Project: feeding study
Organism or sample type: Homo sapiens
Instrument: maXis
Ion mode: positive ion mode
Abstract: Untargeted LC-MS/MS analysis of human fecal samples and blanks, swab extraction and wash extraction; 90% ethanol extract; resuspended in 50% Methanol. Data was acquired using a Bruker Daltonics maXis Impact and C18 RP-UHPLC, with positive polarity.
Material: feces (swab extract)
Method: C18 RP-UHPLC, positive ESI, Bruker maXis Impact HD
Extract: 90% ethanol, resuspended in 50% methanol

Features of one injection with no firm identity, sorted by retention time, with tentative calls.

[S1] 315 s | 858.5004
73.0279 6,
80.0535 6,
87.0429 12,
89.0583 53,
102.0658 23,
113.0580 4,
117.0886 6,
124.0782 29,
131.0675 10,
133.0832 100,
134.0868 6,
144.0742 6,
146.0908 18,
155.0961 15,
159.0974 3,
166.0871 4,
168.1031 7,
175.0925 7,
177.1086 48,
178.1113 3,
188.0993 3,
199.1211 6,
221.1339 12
Small ions: 102.0658 C3H8N3O+, 73.0279 C3H5O2+.

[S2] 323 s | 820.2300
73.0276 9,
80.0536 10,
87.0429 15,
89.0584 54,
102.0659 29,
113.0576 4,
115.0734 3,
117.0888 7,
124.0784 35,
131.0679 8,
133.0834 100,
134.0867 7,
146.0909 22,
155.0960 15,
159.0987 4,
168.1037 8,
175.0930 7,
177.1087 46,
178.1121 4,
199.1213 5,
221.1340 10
Small ions: 102.0659 C3H8N3O+, 73.0276 C3H5O2+.

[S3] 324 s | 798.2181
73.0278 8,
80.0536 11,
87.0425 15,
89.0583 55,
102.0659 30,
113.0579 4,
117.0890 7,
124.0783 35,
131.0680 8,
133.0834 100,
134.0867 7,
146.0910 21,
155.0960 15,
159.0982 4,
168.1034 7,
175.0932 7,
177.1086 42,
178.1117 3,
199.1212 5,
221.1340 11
Small ions: 168.1034 C9H14NO2+, 102.0659 C3H8N3O+, 73.0278 C3H5O2+.

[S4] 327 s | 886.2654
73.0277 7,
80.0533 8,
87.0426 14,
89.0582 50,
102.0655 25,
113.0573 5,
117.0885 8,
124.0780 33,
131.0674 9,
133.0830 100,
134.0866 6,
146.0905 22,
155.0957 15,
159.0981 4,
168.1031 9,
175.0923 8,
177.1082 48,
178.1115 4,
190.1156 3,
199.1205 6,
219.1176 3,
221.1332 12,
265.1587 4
Small ions: 102.0655 C3H8N3O+, 73.0277 C3H5O2+.

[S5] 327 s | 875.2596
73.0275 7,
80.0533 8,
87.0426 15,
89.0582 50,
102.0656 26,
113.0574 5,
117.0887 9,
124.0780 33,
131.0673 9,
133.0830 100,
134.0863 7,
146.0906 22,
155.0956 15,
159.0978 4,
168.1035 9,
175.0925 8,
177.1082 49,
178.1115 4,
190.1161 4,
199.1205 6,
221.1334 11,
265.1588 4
Small ions: 168.1035 C9H14NO2+, 102.0656 C3H8N3O+, 73.0275 C3H5O2+.

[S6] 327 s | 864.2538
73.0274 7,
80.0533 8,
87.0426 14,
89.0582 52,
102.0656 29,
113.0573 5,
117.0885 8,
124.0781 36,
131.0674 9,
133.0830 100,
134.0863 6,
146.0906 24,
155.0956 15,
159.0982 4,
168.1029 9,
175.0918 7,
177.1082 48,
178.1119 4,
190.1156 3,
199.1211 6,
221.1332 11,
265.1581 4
Small ions: 102.0656 C3H8N3O+, 73.0274 C3H5O2+.

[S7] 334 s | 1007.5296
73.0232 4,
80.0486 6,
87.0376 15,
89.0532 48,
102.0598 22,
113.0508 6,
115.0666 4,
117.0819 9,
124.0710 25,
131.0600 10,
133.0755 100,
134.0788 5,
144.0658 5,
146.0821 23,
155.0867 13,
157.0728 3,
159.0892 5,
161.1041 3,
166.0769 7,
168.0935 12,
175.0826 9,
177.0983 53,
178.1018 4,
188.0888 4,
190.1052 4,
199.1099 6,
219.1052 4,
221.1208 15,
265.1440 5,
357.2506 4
Small ions: 155.0867 C12H11+, 146.0821 C6H12NO3+, 144.0658 C6H10NO3+.

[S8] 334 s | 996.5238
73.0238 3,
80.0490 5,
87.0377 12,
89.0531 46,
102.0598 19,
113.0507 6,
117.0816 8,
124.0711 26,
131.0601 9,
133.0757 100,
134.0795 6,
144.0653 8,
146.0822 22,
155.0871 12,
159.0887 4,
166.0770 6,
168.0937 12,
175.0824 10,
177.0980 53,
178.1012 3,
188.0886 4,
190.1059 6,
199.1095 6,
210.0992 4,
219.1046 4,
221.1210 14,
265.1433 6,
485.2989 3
Small ions: 155.0871 C12H11+, 146.0822 C6H12NO3+.

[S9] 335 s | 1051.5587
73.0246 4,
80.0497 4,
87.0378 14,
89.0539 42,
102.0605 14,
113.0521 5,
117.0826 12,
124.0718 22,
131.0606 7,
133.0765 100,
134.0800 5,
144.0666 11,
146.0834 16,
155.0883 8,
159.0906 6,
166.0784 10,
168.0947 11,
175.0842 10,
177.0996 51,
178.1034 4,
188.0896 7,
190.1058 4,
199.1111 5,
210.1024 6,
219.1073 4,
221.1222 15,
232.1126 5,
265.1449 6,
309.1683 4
Small ions: 144.0666 C6H10NO3+, 131.0606 C8H7N2+.

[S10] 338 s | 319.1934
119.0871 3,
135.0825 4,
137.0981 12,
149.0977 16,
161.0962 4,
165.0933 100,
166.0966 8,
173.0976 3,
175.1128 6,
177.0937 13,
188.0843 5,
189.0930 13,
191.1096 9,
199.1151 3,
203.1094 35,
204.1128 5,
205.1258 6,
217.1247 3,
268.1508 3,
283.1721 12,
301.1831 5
Best ion formula, uncertain: C19H27O4+. This scan alone may not settle the call. Much of the strong signal is not assigned to this ion.

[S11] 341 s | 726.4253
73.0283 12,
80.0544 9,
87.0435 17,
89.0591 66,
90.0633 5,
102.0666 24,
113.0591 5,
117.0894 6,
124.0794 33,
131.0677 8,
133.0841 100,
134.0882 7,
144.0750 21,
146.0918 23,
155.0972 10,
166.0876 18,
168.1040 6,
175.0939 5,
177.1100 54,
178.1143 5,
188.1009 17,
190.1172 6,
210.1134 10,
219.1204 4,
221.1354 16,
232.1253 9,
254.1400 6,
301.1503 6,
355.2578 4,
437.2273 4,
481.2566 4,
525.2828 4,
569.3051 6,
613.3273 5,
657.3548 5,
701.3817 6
Small ions: 146.0918 C5H12N3O2+, 89.0591 C4H9O2+, 87.0435 C4H7O2+, 73.0283 C3H5O2+. Often a marker: 89.0591 (polyethylene glycol unit); isomers are possible.

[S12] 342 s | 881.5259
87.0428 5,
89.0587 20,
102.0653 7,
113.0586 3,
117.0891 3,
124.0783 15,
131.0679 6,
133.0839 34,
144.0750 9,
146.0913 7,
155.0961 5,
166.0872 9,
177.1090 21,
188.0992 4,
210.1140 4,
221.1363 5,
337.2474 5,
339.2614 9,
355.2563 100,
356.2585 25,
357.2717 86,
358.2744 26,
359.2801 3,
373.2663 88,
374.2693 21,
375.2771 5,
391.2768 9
Small ions: 102.0653 C3H8N3O+, 89.0587 C4H9O2+. Often a marker: 89.0587 (polyethylene glycol unit); isomers are possible.

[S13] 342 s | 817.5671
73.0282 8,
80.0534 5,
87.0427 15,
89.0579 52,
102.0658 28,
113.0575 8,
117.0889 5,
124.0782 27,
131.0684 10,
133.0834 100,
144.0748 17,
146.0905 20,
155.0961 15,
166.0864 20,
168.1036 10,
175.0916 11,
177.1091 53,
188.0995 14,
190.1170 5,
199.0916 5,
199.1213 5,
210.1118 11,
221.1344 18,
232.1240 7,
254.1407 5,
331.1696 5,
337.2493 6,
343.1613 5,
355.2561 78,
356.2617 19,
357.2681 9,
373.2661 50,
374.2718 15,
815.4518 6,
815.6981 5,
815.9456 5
Small ions: 168.1036 C9H14NO2+, 102.0658 C3H8N3O+, 73.0282 C3H5O2+.

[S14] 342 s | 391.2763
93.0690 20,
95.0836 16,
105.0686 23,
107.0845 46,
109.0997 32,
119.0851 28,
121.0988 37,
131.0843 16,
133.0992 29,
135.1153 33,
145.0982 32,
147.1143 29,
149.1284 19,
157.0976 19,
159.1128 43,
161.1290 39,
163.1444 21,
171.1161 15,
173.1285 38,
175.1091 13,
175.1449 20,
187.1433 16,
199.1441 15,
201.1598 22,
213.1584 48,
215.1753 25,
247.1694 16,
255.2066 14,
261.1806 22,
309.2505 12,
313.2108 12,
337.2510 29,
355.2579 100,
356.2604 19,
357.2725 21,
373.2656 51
Losses from the precursor: H2O to 373.2656. Small ions: 149.1284 C6H17N2O2+.

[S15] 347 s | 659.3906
73.0294 17 <C3H5O2+>,
80.0552 11,
87.0447 16 <C4H7O2+>,
89.0606 62,
90.0635 4,
102.0684 33,
111.0734 4,
113.0600 4 <C6H9O2+>,
115.0755 7 <C6H11O2+>,
117.0917 6 <C6H13O2+>,
124.0810 38,
131.0700 8 <C6H11O3+>,
133.0864 100,
134.0905 6,
144.0774 24 <C5H10N3O2+>,
146.0943 27,
155.0998 9,
159.1025 4 <C8H15O3+>,
166.0905 19,
168.1076 11,
175.0952 6,
177.1128 56,
178.1159 5,
188.1041 11 <C7H14N3O3+>,
190.1211 7,
199.0957 4,
210.1161 9,
221.1383 17,
232.1296 5,
301.1556 5 <C17H21N2O3+>,
393.2080 5,
437.2368 6,
481.2653 6,
569.3159 4,
613.3426 6 <C30H45N8O6+>,
657.3688 5
Best ion formula, uncertain: C32H51N8O7+. This spectrum alone may not be enough to confirm it. Estimated probability 0.60.
Structure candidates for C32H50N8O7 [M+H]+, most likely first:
18% CC(C)CC(NC(=O)C(Cc1cnc[nH]1)NC(=O)C(N)C(C)C)C(=O)N1CCCC1C(=O)N1CCCC1C(=O)N1CCCC1C(=O)O
3% CCC(C)C(NC(=O)C(Cc1cnc[nH]1)NC(=O)C(N)C(C)C)C(=O)N1CCCC1C(=O)N1CCCC1C(=O)N1CCCC1C(=O)O (in silico)
79% other
